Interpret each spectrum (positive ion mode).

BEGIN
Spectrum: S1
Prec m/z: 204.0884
84.044 (376) C4H6NO+
144.102 (999)
145.104 (121)
187.071 (119)
END
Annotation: Best ion formula, uncertain: C8H14NO5+. This scan alone may not settle the call. Confidence 0.82. Retention time: 486 s. Collision energy 20.
Candidates for C8H15NO6 [M+H-H2O]+, with the chance of each: N-acetylglucosamine, CC(=O)NC1C(O)OC(CO)C(O)C1O (23%) | N-Acetyl-D-Mannosamine, CC(=O)NC(C=O)C(O)C(O)C(O)CO (12%) | CC(=O)NC1C(O)C(O)OC(CO)C1O (4%) | other (61%)

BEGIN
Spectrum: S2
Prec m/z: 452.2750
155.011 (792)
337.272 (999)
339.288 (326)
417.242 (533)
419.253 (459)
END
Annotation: Best ion formula, uncertain: C21H43NO7P+. Another ion of the same compound would help confirm this. Retention time: 470 s. Collision energy 20.

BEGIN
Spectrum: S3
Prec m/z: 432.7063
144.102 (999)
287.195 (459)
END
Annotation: Reads as multiply charged ion. Another ion of the same compound would help confirm this. Confidence 0.90. Retention time: 475 s. Collision energy 20.

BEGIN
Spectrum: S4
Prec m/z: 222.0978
126.056 (999) C6H8NO2+ (loss of C2H8O4)
138.055 (889) C7H8NO2+ (loss of CH8O4)
END
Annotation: Composition C8H16NO6+; not identified further. Confidence 0.99. Retention time: 487 s. Collision energy 20.
Candidates for C8H15NO6 [M+H]+, with the chance of each: N-Acetyl-D-Mannosamine, CC(=O)NC(C=O)C(O)C(O)C(O)CO (11%) | N-acetylglucosamine, CC(=O)NC1C(O)OC(CO)C(O)C1O (11%) | other (78%)

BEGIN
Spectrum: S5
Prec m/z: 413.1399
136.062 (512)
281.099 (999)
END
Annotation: [M+H]+ of C15H20N6O8; probably N6-Threonylcarbamoyladenosine, CC(O)C(NC(=O)Nc1ncnc2c1ncn2C1OC(CO)C(O)C1O)C(=O)O or a near isomer. Confidence 0.72. Retention time: 470 s. Collision energy 20.
Candidates for C15H20N6O8 [M+H]+, with the chance of each: N6-Threonylcarbamoyladenosine, CC(O)C(NC(=O)Nc1ncnc2c1ncn2C1OC(CO)C(O)C1O)C(=O)O (48%) | CC(O)C(NC(=O)Nc1ncnc2c1ncn2C1(CO)OCC(O)C1O)C(=O)O (3%) | other (49%)

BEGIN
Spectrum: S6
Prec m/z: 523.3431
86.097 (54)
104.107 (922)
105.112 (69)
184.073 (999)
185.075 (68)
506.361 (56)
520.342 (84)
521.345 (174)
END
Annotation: Small ions: 104.107 C5H14NO+, 86.097 C5H12N+. Retention time: 488 s. Collision energy 20.

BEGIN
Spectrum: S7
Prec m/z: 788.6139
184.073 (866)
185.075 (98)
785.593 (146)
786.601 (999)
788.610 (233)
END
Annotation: Best ion formula, uncertain: C44H87NO8P+. Retention time: 471 s. Collision energy 20.

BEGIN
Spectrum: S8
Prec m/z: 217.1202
114.056 (999) C5H8NO2+
130.050 (881) C5H8NO3+ (loss of C4H9NO)
159.077 (977) C6H11N2O3+ (loss of C3H6O)
END
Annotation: Likely formula C9H16N2O4 ([M+H]+, ion C9H17N2O4+). Class: Carboxylic acids and derivatives. This scan alone may not settle the call. Confidence 0.88. Retention time: 500 s. Collision energy 20.
Candidates for C9H16N2O4 [M+H]+, with the chance of each: CC(=O)CCNC(CCC(N)=O)C(=O)O (in silico) (11%) | other (89%)

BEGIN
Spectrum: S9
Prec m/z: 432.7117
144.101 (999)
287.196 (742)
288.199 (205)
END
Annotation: Reads as multiply charged ion. Another ion of the same compound would help confirm this. Confidence 0.90. Retention time: 478 s. Collision energy 20.

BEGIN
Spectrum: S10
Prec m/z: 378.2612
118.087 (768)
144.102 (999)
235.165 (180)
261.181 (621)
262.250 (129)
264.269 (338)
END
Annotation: Small ions: 118.087 C5H12NO2+. Ranked ion formulas (unconfirmed): C17H36N3O6+, score 0.31. Retention time: 489 s. Collision energy 20.

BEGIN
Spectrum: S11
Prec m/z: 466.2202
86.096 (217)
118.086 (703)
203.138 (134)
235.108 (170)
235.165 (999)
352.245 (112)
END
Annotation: Small ions: 118.086 C5H12NO2+, 86.096 C5H12N+. Retention time: 490 s. Collision energy 20.

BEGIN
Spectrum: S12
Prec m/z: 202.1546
144.102 (999) C7H14NO2+ (loss of C2H6N2)
145.105 (79)
END
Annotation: Composition C9H20N3O2+; not identified further. Confidence 0.91. Retention time: 473 s. Collision energy 20.

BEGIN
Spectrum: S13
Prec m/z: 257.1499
118.087 (572) C5H12NO2+
140.070 (999)
144.102 (663) C7H14NO2+
END
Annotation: Best ion formula, uncertain: C12H21N2O4+. Confidence 0.79. Retention time: 490 s. Collision energy 20.

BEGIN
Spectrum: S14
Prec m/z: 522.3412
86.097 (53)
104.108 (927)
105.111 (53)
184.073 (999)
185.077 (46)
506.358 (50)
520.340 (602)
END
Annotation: Small ions: 104.108 C5H14NO+, 86.097 C5H12N+. Retention time: 484 s. Collision energy 20.

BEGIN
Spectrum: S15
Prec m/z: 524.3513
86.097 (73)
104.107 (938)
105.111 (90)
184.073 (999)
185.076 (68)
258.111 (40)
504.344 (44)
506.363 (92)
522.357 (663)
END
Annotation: Small ions: 104.107 C5H14NO+, 86.097 C5H12N+. Retention time: 492 s. Collision energy 20.

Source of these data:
Source: Homo sapiens
Instrument: Bruker Impact II QqTOF
Method: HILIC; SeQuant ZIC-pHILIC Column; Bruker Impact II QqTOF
Clinical group: decompensated NAFLD-related cirrhosis
Material: serum
This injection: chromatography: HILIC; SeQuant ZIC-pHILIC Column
Dataset: Cirrhosis-related metabolomics study
